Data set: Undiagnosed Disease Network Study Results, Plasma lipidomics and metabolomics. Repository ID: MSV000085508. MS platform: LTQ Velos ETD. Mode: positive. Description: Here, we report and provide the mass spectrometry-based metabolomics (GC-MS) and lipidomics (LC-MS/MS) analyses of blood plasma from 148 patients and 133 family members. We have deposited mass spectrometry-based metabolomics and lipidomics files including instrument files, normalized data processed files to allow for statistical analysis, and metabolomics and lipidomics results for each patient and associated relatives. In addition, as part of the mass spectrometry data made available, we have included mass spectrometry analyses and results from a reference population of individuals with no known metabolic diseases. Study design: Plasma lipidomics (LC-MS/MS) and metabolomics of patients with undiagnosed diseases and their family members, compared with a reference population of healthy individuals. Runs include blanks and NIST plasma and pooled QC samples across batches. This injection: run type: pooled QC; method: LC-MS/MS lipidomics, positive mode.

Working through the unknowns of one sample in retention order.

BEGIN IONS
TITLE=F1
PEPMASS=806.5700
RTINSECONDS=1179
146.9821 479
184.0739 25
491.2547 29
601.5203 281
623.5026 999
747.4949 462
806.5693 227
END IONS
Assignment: Likely the lipid PC 36:3 (C44H82NO8P, [M+Na]+).
Fragment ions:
146.9821 C2H5NaO4P+
601.5203 C39H69O4+
747.4949 C41H73NaO8P+ loss of C3H9N
806.5693 C44H82NNaO8P+ precursor

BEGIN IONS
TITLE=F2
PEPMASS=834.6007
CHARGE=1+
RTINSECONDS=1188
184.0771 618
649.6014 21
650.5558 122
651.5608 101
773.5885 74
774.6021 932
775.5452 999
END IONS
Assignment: Best ion formula, uncertain: C48H85NO8P+.

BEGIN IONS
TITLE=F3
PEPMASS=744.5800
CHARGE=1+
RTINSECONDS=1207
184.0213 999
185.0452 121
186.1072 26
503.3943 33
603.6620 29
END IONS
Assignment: Best ion formula, uncertain: C42H81NO7P+. The selected precursor is its M+2 isotope peak.
